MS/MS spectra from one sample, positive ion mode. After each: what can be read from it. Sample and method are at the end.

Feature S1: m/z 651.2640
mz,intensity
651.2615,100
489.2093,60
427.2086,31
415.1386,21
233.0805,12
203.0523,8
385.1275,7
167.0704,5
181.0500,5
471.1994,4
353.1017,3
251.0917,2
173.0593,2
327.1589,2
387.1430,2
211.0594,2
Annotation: Best ion formula, uncertain: C30H44NaO14+. A better scan would help confirm this. Estimated probability 0.83. Eluted at 5.6 min.
Peak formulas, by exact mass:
- 167.0704 C9H11O3+
- 181.0500 C9H9O4+
- 203.0523 C6H12NaO6+
- 233.0805 C13H13O4+
- 385.1275 C19H22NaO7+
- 415.1386 C20H24NaO8+
- 427.2086 C23H32NaO6+
- 471.1994 C24H32NaO8+
- 489.2093 C24H34NaO9+
- 651.2615 precursor

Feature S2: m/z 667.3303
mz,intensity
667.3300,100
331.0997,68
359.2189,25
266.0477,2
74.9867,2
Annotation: Best ion formula, uncertain: C32H52NaO13+. Estimated probability 0.89. Eluted at 5.7 min.
Peak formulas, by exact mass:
- 331.0997 C12H20NaO9+
- 359.2189 C20H32NaO4+
- 667.3300 precursor

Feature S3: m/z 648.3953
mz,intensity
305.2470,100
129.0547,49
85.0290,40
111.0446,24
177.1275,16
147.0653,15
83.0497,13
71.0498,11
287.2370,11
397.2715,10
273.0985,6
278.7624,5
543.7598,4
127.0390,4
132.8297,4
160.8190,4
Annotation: Tentatively CC1OC(OC2C(OCC3(C)CCCC4(C)C3CCC35CC(CCC34)C(O)(CO)C5)OC(CO)C(O)C2O)C(O)C(O)C1O or a related isomer (C32H54O12, [M+NH4]+). Class: Prenol lipids. Estimated probability 0.50. Eluted at 5.6 min.
Peak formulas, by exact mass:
- 71.0498 C4H7O+
- 83.0497 C5H7O+
- 85.0290 C4H5O2+
- 111.0446 C6H7O2+
- 127.0390 C6H7O3+
- 129.0547 C6H9O3+
- 147.0653 C6H11O4+
- 177.1275 C12H17O+
- 273.0985 C12H17O7+
- 287.2370 C20H31O+
- 305.2470 C20H33O2+
Ranked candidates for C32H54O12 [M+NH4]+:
- CC1OC(OC2C(OCC3(C)CCCC4(C)C3CCC35CC(CCC34)C(O)(CO)C5)OC(CO)C(O)C2O)C(O)C(O)C1O: 0.22
- not listed: 0.78

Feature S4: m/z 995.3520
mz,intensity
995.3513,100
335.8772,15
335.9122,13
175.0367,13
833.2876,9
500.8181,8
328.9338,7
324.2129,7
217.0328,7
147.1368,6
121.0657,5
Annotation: The ion is C48H60NaO21+. A better scan would help confirm this. Eluted at 5.6 min.

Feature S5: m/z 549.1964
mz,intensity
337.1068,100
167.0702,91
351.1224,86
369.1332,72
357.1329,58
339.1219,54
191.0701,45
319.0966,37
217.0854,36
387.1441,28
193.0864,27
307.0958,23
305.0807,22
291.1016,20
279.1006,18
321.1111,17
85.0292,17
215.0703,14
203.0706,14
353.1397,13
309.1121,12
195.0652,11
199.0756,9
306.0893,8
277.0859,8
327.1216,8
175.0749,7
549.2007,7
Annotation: Tentatively COc1cc(C2Oc3c(OC)cc(C=CC=O)cc3C2COC2OC(CO)C(O)C(O)C2O)cc(OC)c1O or a related isomer (C27H32O12, [M+H]+). Class: 2-arylbenzofuran flavonoids. Estimated probability 0.51. Eluted at 5.5 min.
Peak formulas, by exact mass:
- 85.0292 C4H5O2+
- 167.0702 C9H11O3+
- 175.0749 C11H11O2+
- 191.0701 C11H11O3+
- 193.0864 C11H13O3+
- 195.0652 C10H11O4+
- 199.0756 C13H11O2+
- 203.0706 C12H11O3+
- 215.0703 C13H11O3+
- 217.0854 C13H13O3+
- 277.0859 C18H13O3+
- 279.1006 C18H15O3+
- 291.1016 C19H15O3+
- 307.0958 C19H15O4+
- 309.1121 C19H17O4+
- 321.1111 C20H17O4+
- 327.1216 C19H19O5+
- 337.1068 C20H17O5+
- 339.1219 C20H19O5+
- 351.1224 C21H19O5+
- 353.1397 C21H21O5+
- 357.1329 C20H21O6+
- 369.1332 C21H21O6+
- 387.1441 C21H23O7+
- 549.2007 precursor
Ranked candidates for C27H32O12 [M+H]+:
- COc1cc(C2Oc3c(OC)cc(C=CC=O)cc3C2COC2OC(CO)C(O)C(O)C2O)cc(OC)c1O: 0.27
- not listed: 0.73

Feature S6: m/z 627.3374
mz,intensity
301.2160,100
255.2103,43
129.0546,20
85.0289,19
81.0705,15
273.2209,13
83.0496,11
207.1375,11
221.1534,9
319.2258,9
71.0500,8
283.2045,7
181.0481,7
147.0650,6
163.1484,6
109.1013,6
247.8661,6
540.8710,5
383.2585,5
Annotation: Likely formula C32H50O12 ([M+H]+, ion C32H51O12+). Class: Prenol lipids. Estimated probability 0.81. Eluted at 5.5 min.
Peak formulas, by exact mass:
- 71.0500 C4H7O+
- 81.0705 C6H9+
- 83.0496 C5H7O+
- 85.0289 C4H5O2+
- 109.1013 C8H13+
- 129.0546 C6H9O3+
- 147.0650 C6H11O4+
- 163.1484 C12H19+
- 207.1375 C13H19O2+
- 221.1534 C14H21O2+
- 255.2103 C19H27+
- 273.2209 C19H29O+
- 283.2045 C20H27O+
- 301.2160 C20H29O2+
- 319.2258 C20H31O3+
- 383.2585 C25H35O3+

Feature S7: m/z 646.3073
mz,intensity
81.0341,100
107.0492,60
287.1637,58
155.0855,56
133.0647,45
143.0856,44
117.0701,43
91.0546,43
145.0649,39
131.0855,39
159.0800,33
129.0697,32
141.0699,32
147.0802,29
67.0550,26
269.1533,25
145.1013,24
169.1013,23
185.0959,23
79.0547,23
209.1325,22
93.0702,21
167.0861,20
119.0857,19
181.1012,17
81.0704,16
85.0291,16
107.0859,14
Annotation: Likely formula C30H44O14 ([M+NH4]+, ion C30H48NO14+). Estimated probability 0.85. Eluted at 5.6 min.
Peak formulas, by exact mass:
- 67.0550 C5H7+
- 79.0547 C6H7+
- 81.0341 C5H5O+
- 81.0704 C6H9+
- 85.0291 C4H5O2+
- 91.0546 C7H7+
- 93.0702 C7H9+
- 107.0492 C7H7O+
- 107.0859 C8H11+
- 117.0701 C9H9+
- 119.0857 C9H11+
- 129.0697 C10H9+
- 131.0855 C10H11+
- 133.0647 C9H9O+
- 141.0699 C11H9+
- 143.0856 C11H11+
- 145.0649 C10H9O+
- 145.1013 C11H13+
- 147.0802 C10H11O+
- 155.0855 C12H11+
- 159.0800 C11H11O+
- 167.0861 C13H11+
- 169.1013 C13H13+
- 181.1012 C14H13+
- 185.0959 C13H13O+
- 209.1325 C16H17+
- 269.1533 C18H21O2+
- 287.1637 C18H23O3+

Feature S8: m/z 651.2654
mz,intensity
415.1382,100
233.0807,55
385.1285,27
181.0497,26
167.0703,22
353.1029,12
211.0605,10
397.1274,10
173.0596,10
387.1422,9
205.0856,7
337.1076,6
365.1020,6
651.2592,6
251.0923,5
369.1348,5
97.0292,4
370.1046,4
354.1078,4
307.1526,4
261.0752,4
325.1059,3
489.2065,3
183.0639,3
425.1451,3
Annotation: Best ion formula, uncertain: C30H44NaO14+. A better scan would help confirm this. Estimated probability 0.76. Eluted at 5.7 min.
Peak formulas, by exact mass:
- 97.0292 C5H5O2+
- 167.0703 C9H11O3+
- 173.0596 C11H9O2+
- 181.0497 C9H9O4+
- 205.0856 C12H13O3+
- 211.0605 C10H11O5+
- 233.0807 C13H13O4+
- 251.0923 C13H15O5+
- 337.1076 C20H17O5+
- 353.1029 C20H17O6+
- 387.1422 C19H24NaO7+
- 397.1274 C20H22NaO7+
- 415.1382 C20H24NaO8+
- 651.2592 precursor

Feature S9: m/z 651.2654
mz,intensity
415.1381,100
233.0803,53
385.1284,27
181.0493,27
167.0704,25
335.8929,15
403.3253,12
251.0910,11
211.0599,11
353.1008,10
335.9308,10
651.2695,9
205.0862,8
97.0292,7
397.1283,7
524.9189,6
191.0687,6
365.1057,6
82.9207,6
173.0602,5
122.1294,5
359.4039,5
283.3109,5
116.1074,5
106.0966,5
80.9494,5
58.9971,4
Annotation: Best ion formula, uncertain: C30H44NaO14+. A better scan would help confirm this. Estimated probability 0.76. Eluted at 5.7 min.
Peak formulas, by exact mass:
- 97.0292 C5H5O2+
- 167.0704 C9H11O3+
- 173.0602 C11H9O2+
- 181.0493 C9H9O4+
- 191.0687 C9H12NaO3+
- 205.0862 C12H13O3+
- 211.0599 C10H11O5+
- 233.0803 C13H13O4+
- 251.0910 C13H15O5+
- 365.1057 C12H22NaO11+
- 415.1381 C20H24NaO8+
- 651.2695 precursor

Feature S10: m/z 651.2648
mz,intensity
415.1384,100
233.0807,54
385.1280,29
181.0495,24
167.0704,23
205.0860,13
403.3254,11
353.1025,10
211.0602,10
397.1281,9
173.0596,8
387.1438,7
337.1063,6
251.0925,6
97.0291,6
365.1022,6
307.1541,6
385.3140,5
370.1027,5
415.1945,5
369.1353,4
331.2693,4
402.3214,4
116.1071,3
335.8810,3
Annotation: Best ion formula, uncertain: C30H44NaO14+. A better scan would help confirm this. Estimated probability 0.79. Eluted at 5.7 min.
Peak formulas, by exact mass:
- 97.0291 C5H5O2+
- 167.0704 C9H11O3+
- 173.0596 C11H9O2+
- 181.0495 C9H9O4+
- 205.0860 C12H13O3+
- 211.0602 C10H11O5+
- 233.0807 C13H13O4+
- 251.0925 C13H15O5+
- 307.1541 C17H23O5+
- 353.1025 C20H17O6+
- 369.1353 C12H26NaO11+
- 385.1280 C19H22NaO7+
- 397.1281 C20H22NaO7+
- 415.1384 C20H24NaO8+
- 415.1945 C18H32NaO9+

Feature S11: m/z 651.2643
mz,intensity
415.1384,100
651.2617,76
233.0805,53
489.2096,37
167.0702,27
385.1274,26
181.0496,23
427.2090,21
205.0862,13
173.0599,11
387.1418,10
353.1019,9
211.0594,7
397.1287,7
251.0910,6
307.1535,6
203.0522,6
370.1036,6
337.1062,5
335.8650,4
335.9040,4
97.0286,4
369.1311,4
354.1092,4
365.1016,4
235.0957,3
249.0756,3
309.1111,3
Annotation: Best ion formula, uncertain: C30H44NaO14+. A better scan would help confirm this. Estimated probability 0.80. Eluted at 5.5 min.
Peak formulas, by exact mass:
- 167.0702 C9H11O3+
- 173.0599 C11H9O2+
- 181.0496 C9H9O4+
- 203.0522 C6H12NaO6+
- 205.0862 C12H13O3+
- 211.0594 C10H11O5+
- 233.0805 C13H13O4+
- 251.0910 C13H15O5+
- 353.1019 C20H17O6+
- 385.1274 C19H22NaO7+
- 387.1418 C19H24NaO7+
- 415.1384 C20H24NaO8+
- 427.2090 C23H32NaO6+
- 489.2096 C24H34NaO9+
- 651.2617 precursor

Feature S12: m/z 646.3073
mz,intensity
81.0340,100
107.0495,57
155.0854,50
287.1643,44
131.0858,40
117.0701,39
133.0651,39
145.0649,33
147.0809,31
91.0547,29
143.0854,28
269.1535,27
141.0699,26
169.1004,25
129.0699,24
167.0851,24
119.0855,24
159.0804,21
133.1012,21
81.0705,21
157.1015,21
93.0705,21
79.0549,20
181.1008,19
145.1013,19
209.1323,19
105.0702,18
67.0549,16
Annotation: Likely formula C30H44O14 ([M+NH4]+, ion C30H48NO14+). Estimated probability 0.85. Eluted at 5.5 min.
Peak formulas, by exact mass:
- 67.0549 C5H7+
- 79.0549 C6H7+
- 81.0340 C5H5O+
- 81.0705 C6H9+
- 91.0547 C7H7+
- 93.0705 C7H9+
- 105.0702 C8H9+
- 107.0495 C7H7O+
- 117.0701 C9H9+
- 119.0855 C9H11+
- 129.0699 C10H9+
- 131.0858 C10H11+
- 133.0651 C9H9O+
- 133.1012 C10H13+
- 141.0699 C11H9+
- 143.0854 C11H11+
- 145.0649 C10H9O+
- 145.1013 C11H13+
- 147.0809 C10H11O+
- 155.0854 C12H11+
- 157.1015 C12H13+
- 159.0804 C11H11O+
- 167.0851 C13H11+
- 169.1004 C13H13+
- 181.1008 C14H13+
- 209.1323 C16H17+
- 269.1535 C18H21O2+
- 287.1643 C18H23O3+

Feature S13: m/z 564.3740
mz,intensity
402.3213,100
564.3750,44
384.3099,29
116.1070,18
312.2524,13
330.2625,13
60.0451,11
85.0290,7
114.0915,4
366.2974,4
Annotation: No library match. No formula scored well. Neutral losses: C6H10O5 to 402.3213, C6H12O6 to 384.3099. By mass alone: 85.0290 C4H5O2+, 60.0451 C2H6NO+. Eluted at 5.5 min.

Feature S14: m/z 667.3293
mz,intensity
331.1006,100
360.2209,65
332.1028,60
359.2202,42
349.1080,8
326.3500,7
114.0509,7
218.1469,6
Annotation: Best ion formula, uncertain: C32H52NaO13+. Estimated probability 0.53. Eluted at 5.5 min.
Peak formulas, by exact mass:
- 331.1006 C12H20NaO9+
- 349.1080 C21H17O5+

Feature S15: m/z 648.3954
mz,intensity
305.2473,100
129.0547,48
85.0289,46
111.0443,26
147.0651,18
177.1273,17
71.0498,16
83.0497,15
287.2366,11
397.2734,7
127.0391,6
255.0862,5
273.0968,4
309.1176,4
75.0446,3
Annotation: Tentatively CC1OC(OC2C(OCC3(C)CCCC4(C)C3CCC35CC(CCC34)C(O)(CO)C5)OC(CO)C(O)C2O)C(O)C(O)C1O or a related isomer (C32H54O12, [M+NH4]+). Class: Prenol lipids. Estimated probability 0.51. Eluted at 5.6 min.
Peak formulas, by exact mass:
- 71.0498 C4H7O+
- 83.0497 C5H7O+
- 85.0289 C4H5O2+
- 111.0443 C6H7O2+
- 127.0391 C6H7O3+
- 129.0547 C6H9O3+
- 147.0651 C6H11O4+
- 177.1273 C12H17O+
- 255.0862 C12H15O6+
- 273.0968 C12H17O7+
- 287.2366 C20H31O+
- 305.2473 C20H33O2+
Ranked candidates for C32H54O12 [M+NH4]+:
- CC1OC(OC2C(OCC3(C)CCCC4(C)C3CCC35CC(CCC34)C(O)(CO)C5)OC(CO)C(O)C2O)C(O)C(O)C1O: 0.22
- not listed: 0.78

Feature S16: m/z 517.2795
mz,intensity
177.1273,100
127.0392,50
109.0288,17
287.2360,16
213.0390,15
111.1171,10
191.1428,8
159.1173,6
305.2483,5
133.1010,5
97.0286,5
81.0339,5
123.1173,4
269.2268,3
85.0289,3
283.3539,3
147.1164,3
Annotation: Best ion formula, uncertain: C29H41O8+. Estimated probability 0.63. Eluted at 5.9 min.
Peak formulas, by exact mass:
- 81.0339 C5H5O+
- 97.0286 C5H5O2+
- 109.0288 C6H5O2+
- 111.1171 C8H15+
- 123.1173 C9H15+
- 127.0392 C6H7O3+
- 133.1010 C10H13+
- 159.1173 C12H15+
- 177.1273 C12H17O+
- 191.1428 C13H19O+
- 213.0390 C9H9O6+
- 287.2360 C20H31O+
- 305.2483 C20H33O2+

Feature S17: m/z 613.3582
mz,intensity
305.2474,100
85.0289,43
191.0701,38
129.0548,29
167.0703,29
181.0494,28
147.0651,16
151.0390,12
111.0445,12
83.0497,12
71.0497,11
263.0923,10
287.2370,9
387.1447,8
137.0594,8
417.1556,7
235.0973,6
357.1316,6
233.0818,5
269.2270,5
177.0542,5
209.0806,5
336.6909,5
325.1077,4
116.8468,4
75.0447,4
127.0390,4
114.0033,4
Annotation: Best ion formula, uncertain: C32H53O11+. Estimated probability 0.81. Eluted at 5.6 min.
Peak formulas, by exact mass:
- 71.0497 C4H7O+
- 75.0447 C3H7O2+
- 83.0497 C5H7O+
- 85.0289 C4H5O2+
- 111.0445 C6H7O2+
- 127.0390 C6H7O3+
- 129.0548 C6H9O3+
- 137.0594 C8H9O2+
- 147.0651 C6H11O4+
- 151.0390 C8H7O3+
- 167.0703 C9H11O3+
- 177.0542 C10H9O3+
- 181.0494 C9H9O4+
- 191.0701 C11H11O3+
- 209.0806 C11H13O4+
- 233.0818 C13H13O4+
- 235.0973 C13H15O4+
- 263.0923 C14H15O5+
- 269.2270 C20H29+
- 287.2370 C20H31O+
- 305.2474 C20H33O2+
- 325.1077 C19H17O5+

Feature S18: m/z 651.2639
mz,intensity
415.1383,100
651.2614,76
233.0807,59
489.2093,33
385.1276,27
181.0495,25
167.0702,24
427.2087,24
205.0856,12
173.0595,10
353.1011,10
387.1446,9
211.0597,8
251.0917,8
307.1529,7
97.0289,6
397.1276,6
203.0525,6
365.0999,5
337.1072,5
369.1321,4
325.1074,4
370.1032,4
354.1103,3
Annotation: Best ion formula, uncertain: C30H44NaO14+. A better scan would help confirm this. Estimated probability 0.81. Eluted at 5.6 min.
Peak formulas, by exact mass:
- 97.0289 C5H5O2+
- 167.0702 C9H11O3+
- 173.0595 C11H9O2+
- 181.0495 C9H9O4+
- 203.0525 C6H12NaO6+
- 205.0856 C12H13O3+
- 211.0597 C10H11O5+
- 233.0807 C13H13O4+
- 251.0917 C13H15O5+
- 337.1072 C20H17O5+
- 369.1321 C19H22NaO6+
- 385.1276 C19H22NaO7+
- 387.1446 C21H23O7+
- 397.1276 C20H22NaO7+
- 415.1383 C20H24NaO8+
- 427.2087 C23H32NaO6+
- 489.2093 C24H34NaO9+
- 651.2614 precursor

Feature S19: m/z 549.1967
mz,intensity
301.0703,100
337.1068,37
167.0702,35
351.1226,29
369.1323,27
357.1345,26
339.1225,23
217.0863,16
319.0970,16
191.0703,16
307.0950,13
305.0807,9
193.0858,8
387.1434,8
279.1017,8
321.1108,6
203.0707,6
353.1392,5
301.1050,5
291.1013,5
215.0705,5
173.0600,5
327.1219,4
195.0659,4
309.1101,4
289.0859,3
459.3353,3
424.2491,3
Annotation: Tentatively COc1cc(C2Oc3c(OC)cc(C=CC=O)cc3C2COC2OC(CO)C(O)C(O)C2O)cc(OC)c1O or a related isomer (C27H32O12, [M+H]+). Class: 2-arylbenzofuran flavonoids. Estimated probability 0.50. Eluted at 5.6 min.
Peak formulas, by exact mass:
- 167.0702 C9H11O3+
- 173.0600 C11H9O2+
- 191.0703 C11H11O3+
- 193.0858 C11H13O3+
- 195.0659 C10H11O4+
- 203.0707 C12H11O3+
- 215.0705 C13H11O3+
- 217.0863 C13H13O3+
- 279.1017 C18H15O3+
- 291.1013 C19H15O3+
- 301.0703 C16H13O6+
- 321.1108 C20H17O4+
- 327.1219 C19H19O5+
- 337.1068 C20H17O5+
- 339.1225 C20H19O5+
- 351.1226 C21H19O5+
- 353.1392 C21H21O5+
- 357.1345 C20H21O6+
- 369.1323 C21H21O6+
- 387.1434 C21H23O7+
Ranked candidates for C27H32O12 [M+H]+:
- COc1cc(C2Oc3c(OC)cc(C=CC=O)cc3C2COC2OC(CO)C(O)C(O)C2O)cc(OC)c1O: 0.26
- not listed: 0.74

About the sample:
Organism or sample type: Stokesia
Acquired on: Orbitrap Fusion
Study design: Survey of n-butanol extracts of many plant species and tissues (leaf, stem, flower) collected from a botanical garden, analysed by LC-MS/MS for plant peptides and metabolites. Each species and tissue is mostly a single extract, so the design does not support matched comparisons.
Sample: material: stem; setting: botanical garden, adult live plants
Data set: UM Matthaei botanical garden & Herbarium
Keywords: Plant peptides
Accession: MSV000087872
